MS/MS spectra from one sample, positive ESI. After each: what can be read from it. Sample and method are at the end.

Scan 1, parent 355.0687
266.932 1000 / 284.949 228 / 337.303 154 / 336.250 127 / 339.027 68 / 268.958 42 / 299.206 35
Likely siloxane background ion. A better scan would help confirm this. (p = 0.93). RT 13.4 min.

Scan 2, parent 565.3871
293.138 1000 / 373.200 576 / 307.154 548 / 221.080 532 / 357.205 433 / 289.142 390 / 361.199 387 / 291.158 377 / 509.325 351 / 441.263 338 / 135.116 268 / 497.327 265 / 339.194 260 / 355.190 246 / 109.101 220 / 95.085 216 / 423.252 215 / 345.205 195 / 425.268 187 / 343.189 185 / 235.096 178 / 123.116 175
Likely formula C36H52O5 ([M+H]+, ion C36H53O5+). Likely class: Prenol lipids. (p = 0.77). RT 13.4 min.
Chance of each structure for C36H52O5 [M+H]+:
  CCC(C)C(=O)C12C(=O)C3=C(OC(C)(C)C4OC34)C(CC=C(C)C)(CC(CC=C(C)C)C1(C)CCC=C(C)C)C2=O (in silico) (10%)
  CCC(C)C(=O)C12C(=O)C3(CC=C(C)CCC=C(C)C)CC(C(C4OC4(C)C)C(CC=C(C)C)(C3=O)C1=O)C2(C)C (4%)
  not listed (86%)
Assigned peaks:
  95.085: C7H11+
  109.101: C8H13+
  123.116: C9H15+
  135.116: C10H15+
  221.080: C12H13O4+
  235.096: C13H15O4+
  289.142: C17H21O4+
  291.158: C17H23O4+
  293.138: C16H21O5+
  307.154: C17H23O5+
  339.194: C22H27O3+
  343.189: C21H27O4+
  345.205: C21H29O4+
  355.190: C22H27O4+
  357.205: C22H29O4+
  361.199: C21H29O5+
  373.200: C22H29O5+
  423.252: C27H35O4+
  425.268: C27H37O4+
  441.263: C27H37O5+
  509.325: C32H45O5+ (loss of C4H8)

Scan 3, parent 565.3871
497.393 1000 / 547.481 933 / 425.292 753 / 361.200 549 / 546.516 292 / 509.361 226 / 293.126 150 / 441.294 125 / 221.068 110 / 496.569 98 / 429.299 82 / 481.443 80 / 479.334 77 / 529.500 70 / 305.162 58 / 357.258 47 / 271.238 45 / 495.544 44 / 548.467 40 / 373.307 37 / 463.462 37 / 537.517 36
Best ion formula, uncertain: C36H53O5+. A better scan would help confirm this. Some main peaks are unassigned, so the spectrum may be mixed. RT 13.4 min.

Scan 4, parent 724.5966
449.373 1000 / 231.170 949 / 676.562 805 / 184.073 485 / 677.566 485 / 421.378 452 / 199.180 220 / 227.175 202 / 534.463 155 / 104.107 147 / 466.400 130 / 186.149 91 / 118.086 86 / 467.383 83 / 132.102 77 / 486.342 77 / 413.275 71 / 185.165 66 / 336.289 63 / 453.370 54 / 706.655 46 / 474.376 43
By mass alone: 132.102 C6H14NO2+, 118.086 C5H12NO2+, 104.107 C5H14NO+. No formula scored well. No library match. RT 13.5 min.

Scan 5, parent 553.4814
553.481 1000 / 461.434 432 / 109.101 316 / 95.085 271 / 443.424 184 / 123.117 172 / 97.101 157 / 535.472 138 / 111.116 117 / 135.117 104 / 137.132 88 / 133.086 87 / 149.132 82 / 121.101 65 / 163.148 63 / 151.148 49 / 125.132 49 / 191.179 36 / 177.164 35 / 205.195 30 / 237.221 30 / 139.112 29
Best ion formula, uncertain: C34H65O5+. RT 13.5 min.
Assigned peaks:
  95.085: C7H11+
  97.101: C7H13+
  109.101: C8H13+
  111.116: C8H15+
  121.101: C9H13+
  123.117: C9H15+
  125.132: C9H17+
  135.117: C10H15+
  137.132: C10H17+
  139.112: C9H15O+
  149.132: C11H17+
  151.148: C11H19+
  163.148: C12H19+
  177.164: C13H21+
  191.179: C14H23+
  205.195: C15H25+
  237.221: C16H29O+
  443.424: C31H55O+
  461.434: C31H57O2+ (loss of C3H8O3)
  535.472: C34H63O4+ (loss of H2O)
  553.481: precursor

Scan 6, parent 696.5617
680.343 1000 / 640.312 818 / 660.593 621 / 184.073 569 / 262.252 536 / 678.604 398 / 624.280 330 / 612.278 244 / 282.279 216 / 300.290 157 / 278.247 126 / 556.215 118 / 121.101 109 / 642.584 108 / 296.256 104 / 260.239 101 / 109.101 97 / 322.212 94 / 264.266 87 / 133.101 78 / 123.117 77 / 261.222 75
By mass alone: 133.101 C10H13+, 123.117 C9H15+, 121.101 C9H13+, 109.101 C8H13+. No formula scored well. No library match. RT 13.5 min.

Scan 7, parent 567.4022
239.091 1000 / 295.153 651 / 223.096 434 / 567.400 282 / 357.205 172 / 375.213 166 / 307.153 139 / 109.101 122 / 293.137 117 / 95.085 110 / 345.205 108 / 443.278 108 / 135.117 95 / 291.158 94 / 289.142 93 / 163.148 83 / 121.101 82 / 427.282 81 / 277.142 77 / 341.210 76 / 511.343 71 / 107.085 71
Tentatively Furoadhyperforin B, CCC(C)C(=O)C12C(=O)C3=C(OC(C(C)(C)O)C3)C(CC=C(C)C)(CC(CC=C(C)C)C1(C)CCC=C(C)C)C2=O or a related isomer (C36H54O5, [M+H]+). (p = 0.52). RT 13.5 min.
Assigned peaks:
  95.085: C7H11+
  107.085: C8H11+
  109.101: C8H13+
  121.101: C9H13+
  135.117: C10H15+
  163.148: C12H19+
  223.096: C12H15O4+
  239.091: C12H15O5+
  277.142: C16H21O4+
  289.142: C17H21O4+
  291.158: C17H23O4+
  293.137: C16H21O5+
  295.153: C16H23O5+
  307.153: C17H23O5+
  341.210: C22H29O3+
  345.205: C21H29O4+
  357.205: C22H29O4+
  427.282: C27H39O4+
  443.278: C27H39O5+
  567.400: precursor

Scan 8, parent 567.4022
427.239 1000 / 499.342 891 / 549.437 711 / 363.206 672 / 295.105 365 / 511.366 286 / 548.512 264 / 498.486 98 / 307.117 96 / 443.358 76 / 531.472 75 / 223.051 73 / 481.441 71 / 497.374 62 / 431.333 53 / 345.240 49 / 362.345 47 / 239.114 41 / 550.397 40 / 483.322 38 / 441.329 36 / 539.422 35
Ion formula C36H55O5+; adduct and structure open. A better scan would help confirm this. Some main peaks are unassigned, so the spectrum may be mixed. RT 13.5 min.

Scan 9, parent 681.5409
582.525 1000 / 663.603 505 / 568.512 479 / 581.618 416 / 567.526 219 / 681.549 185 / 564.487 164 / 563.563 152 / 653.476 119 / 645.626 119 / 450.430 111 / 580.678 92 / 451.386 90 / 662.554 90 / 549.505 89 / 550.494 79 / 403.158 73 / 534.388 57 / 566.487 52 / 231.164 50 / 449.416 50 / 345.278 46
Likely inorganic or metal-containing ion. (p = 0.65). RT 13.5 min.

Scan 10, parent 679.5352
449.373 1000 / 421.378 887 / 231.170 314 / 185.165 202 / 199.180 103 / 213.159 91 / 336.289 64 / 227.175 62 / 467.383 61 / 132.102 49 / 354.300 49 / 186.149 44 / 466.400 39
Formula candidates: C36H76N2O7P+, score 0.23. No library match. RT 13.6 min.

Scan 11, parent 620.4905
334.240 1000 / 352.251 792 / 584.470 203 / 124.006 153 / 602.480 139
Tentatively Sulfobacin A, CC(C)CCCCCCCCCCCC(O)CC(=O)NC(CS(=O)(=O)O)C(O)CCCCCCCCCCCC(C)C or a related isomer (C34H69NO6S, [M+H]+). Likely class: Fatty Acyls. (p = 0.53). RT 13.6 min.
Chance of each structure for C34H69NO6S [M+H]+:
  Sulfobacin A, CC(C)CCCCCCCCCCCC(O)CC(=O)NC(CS(=O)(=O)O)C(O)CCCCCCCCCCCC(C)C (53%)
  CCCCCCCCCCCCCCCC(O)C(=O)NC(CS(=O)(=O)O)C(O)CCCCCCCCCCCCCC (9%)
  not listed (38%)
Assigned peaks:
  124.006: C2H6NO3S+
  334.240: C17H36NO3S+
  352.251: C17H38NO4S+
  584.470: C34H66NO4S+ (loss of 2 H2O)
  602.480: C34H68NO5S+ (loss of H2O)

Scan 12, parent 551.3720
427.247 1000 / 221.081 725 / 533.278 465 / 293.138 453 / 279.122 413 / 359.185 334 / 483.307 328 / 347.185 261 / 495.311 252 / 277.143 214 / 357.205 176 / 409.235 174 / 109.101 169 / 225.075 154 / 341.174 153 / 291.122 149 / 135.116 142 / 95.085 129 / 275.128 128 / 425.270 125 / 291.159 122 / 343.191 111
Best ion formula, uncertain: C35H51O5+. (p = 0.72). RT 13.6 min.
Chance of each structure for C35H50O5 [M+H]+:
  CC(C)=CCCC1(C)C(CC=C(C)C)CC2(CC=C(C)C)C(=O)C1(C(=O)C(C)C)C(=O)C1=C2OC(C)(C)C2OC12 (in silico) (6%)
  CC(C)=CCCC(C)=CCC12CC3C(C4OC4(C)C)C(CC=C(C)C)(C1=O)C(=O)C(C(=O)C(C)C)(C2=O)C3(C)C (4%)
  not listed (90%)
Assigned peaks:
  95.085: C7H11+
  109.101: C8H13+
  135.116: C10H15+
  221.081: C12H13O4+
  225.075: C11H13O5+
  275.128: C16H19O4+
  277.143: C16H21O4+
  279.122: C15H19O5+
  291.122: C16H19O5+
  291.159: C17H23O4+
  293.138: C16H21O5+
  341.174: C21H25O4+
  347.185: C20H27O5+
  357.205: C22H29O4+
  359.185: C21H27O5+
  409.235: C26H33O4+
  427.247: C26H35O5+
  483.307: C30H43O5+ (loss of C5H8)

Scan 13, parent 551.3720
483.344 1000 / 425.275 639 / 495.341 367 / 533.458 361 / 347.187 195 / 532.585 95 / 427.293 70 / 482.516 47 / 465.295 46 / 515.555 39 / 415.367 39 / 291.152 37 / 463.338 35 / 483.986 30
Best ion formula, uncertain: C35H51O5+. A better scan would help confirm this. RT 13.6 min.

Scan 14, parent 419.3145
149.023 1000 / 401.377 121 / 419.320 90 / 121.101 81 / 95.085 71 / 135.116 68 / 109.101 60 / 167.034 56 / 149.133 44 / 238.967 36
Likely formula C26H42O4 ([M+H]+, ion C26H43O4+). Likely class: Benzene and substituted derivatives. (p = 0.97). RT 13.6 min.
Chance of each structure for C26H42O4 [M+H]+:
  Diisononyl phthalate, CC(C)CCCCCCOC(=O)c1ccccc1C(=O)OCCCCCCC(C)C (26%)
  2-(2,15-dimethylhexadecan-8-yloxycarbonyl)benzoic acid, CC(C)CCCCCCC(CCCCCC(C)C)OC(=O)c1ccccc1C(=O)O (4%)
  2-(16-methylheptadecoxycarbonyl)benzoic acid, CC(C)CCCCCCCCCCCCCCCOC(=O)c1ccccc1C(=O)O (4%)
  2-octadecan-2-yloxycarbonylbenzoic acid, CCCCCCCCCCCCCCCCC(C)OC(=O)c1ccccc1C(=O)O (3%)
  not listed (63%)
Assigned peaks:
  95.085: C7H11+
  109.101: C8H13+
  121.101: C9H13+
  135.116: C10H15+
  149.023: C8H5O3+
  149.133: C11H17+
  167.034: C8H7O4+

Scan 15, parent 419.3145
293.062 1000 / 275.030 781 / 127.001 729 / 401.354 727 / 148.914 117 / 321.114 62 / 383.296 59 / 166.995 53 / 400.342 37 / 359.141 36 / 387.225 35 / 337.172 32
Ion formula C26H43O4+; adduct and structure open. A better scan would help confirm this. Some main peaks are unassigned, so the spectrum may be mixed. RT 13.6 min.

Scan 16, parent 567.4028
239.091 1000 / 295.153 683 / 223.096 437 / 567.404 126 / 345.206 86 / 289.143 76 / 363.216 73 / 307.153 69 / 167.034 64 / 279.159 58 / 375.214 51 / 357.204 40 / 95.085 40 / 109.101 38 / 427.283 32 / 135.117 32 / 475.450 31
Tentatively Furoadhyperforin B, CCC(C)C(=O)C12C(=O)C3=C(OC(C(C)(C)O)C3)C(CC=C(C)C)(CC(CC=C(C)C)C1(C)CCC=C(C)C)C2=O or a related isomer (C36H54O5, [M+H]+). Likely class: Prenol lipids. (p = 0.52). RT 13.6 min.
Assigned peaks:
  167.034: C8H7O4+
  223.096: C12H15O4+
  239.091: C12H15O5+
  279.159: C16H23O4+
  289.143: C17H21O4+
  295.153: C16H23O5+
  307.153: C17H23O5+
  345.206: C21H29O4+
  357.204: C22H29O4+
  363.216: C21H31O5+
  567.404: precursor

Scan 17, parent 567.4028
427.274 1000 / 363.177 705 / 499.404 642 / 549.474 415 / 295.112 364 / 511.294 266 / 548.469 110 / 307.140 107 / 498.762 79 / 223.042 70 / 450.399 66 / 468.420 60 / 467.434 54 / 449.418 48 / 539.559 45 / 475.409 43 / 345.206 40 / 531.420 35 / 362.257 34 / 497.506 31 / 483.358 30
Ion formula C36H55O5+; adduct and structure open. A better scan would help confirm this. Some main peaks are unassigned, so the spectrum may be mixed. RT 13.6 min.

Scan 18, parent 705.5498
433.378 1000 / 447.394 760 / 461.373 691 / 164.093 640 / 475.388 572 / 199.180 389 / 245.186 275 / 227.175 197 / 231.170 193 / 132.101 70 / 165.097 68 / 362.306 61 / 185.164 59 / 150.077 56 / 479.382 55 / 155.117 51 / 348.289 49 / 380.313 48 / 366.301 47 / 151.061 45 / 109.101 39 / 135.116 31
By mass alone: 164.093 C7H10N5+, 155.117 C8H15N2O+, 150.077 C6H8N5+, 132.101 C6H14NO2+. No formula scored well. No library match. RT 13.6 min.

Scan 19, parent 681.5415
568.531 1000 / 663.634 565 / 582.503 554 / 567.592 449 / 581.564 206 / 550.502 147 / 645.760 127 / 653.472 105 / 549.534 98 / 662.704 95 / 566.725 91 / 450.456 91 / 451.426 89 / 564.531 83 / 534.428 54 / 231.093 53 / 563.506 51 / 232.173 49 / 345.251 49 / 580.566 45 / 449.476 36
Likely inorganic or metal-containing ion. (p = 0.65). RT 13.7 min.

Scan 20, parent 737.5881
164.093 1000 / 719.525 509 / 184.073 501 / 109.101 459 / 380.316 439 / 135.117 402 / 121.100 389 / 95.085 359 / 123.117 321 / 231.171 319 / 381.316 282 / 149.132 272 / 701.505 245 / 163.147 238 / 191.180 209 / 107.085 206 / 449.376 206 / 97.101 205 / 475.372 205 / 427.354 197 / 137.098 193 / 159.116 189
By mass alone: 164.093 C7H10N5+, 163.147 C12H19+, 159.116 C12H15+, 149.132 C11H17+, 135.117 C10H15+, 123.117 C9H15+, 121.100 C9H13+, 109.101 C8H13+, 107.085 C8H11+, 97.101 C7H13+, 95.085 C7H11+. No formula scored well. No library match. RT 13.7 min.

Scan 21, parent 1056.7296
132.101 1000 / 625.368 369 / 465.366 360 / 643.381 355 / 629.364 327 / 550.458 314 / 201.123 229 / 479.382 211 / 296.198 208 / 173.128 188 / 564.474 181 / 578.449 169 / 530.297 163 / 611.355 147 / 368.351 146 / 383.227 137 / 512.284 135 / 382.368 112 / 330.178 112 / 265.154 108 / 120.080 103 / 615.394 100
By mass alone: 173.128 C8H17N2O2+, 132.101 C6H14NO2+, 120.080 C8H10N+. No formula scored well. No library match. RT 13.7 min.

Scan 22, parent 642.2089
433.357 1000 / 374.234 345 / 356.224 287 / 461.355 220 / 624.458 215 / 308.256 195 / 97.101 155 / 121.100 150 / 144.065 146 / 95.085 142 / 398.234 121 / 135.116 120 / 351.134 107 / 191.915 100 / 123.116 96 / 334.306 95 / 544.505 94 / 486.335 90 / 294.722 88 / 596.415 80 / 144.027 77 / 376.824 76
Likely siloxane background ion. A better scan would help confirm this. (p = 0.93). RT 13.7 min.

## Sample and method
Source given for the study: soil microbial community
MS platform: LTQ Orbitrap Velos Pro
Study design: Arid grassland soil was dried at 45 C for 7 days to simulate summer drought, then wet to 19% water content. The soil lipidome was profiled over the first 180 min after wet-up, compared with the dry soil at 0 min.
This injection: method: LC-MS/MS positive mode, reversed-phase lipidomics; time: 20 min after wet-up; material: arid grassland soil; treatment: rewetting with water to 19% gravimetric water
Data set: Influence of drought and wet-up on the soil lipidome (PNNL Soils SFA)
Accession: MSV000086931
